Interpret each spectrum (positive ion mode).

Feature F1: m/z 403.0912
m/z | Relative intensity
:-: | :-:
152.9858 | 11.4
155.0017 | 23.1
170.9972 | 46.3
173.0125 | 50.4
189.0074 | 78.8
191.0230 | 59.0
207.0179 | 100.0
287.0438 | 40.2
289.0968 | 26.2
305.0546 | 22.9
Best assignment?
Tentative formulas, best first: C15H20N2O9P+ 0.25. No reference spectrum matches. It comes off at 0.5 min.

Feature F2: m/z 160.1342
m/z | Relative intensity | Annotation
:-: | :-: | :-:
59.0529 | 2.5 | 
60.0835 | 10.6 | 
83.0496 | 20.0 | C5H7O+
101.0601 | 62.8 | C5H9O2+
114.0902 | 2.6 | C6H12NO+
118.0653 | 4.5 | 
120.0816 | 6.2 | 
133.0327 | 3.8 | 
147.0714 | 2.3 | 
160.1337 | 100.0 | C8H18NO2+ (precursor)
What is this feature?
The ion is C8H18NO2+. This scan alone may not settle the call. (p = 0.98). It comes off at 0.3 min.

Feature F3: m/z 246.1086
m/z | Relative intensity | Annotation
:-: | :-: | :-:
84.0822 | 64.8 | C5H10N+
110.9758 | 32.3 | 
132.0781 | 100.0 | C4H10N3O2+
134.0607 | 62.8 | C8H8NO+
140.0792 | 41.7 | 
152.0724 | 50.6 | C8H10NO2+
174.9934 | 35.7 | 
184.0757 | 29.7 | 
186.0880 | 51.2 | C7H12N3O3+
246.1104 | 61.4 | C9H16N3O5+ (precursor)
What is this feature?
Best ion formula, uncertain: C9H16N3O5+. This scan alone may not settle the call. (p = 0.89). It comes off at 0.4 min.

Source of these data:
Sample origin: Homo sapiens
MS platform: impact
Sample metadata: extract: methanol-water (1:1); method: C18 reverse phase, positive ESI, Bruker Maxis Impact; material: feces; clinical group: healthy
Study: SEED Grants - - Fecal
Tags: GNPS, SEED Grants, Metabolomics, Fecal
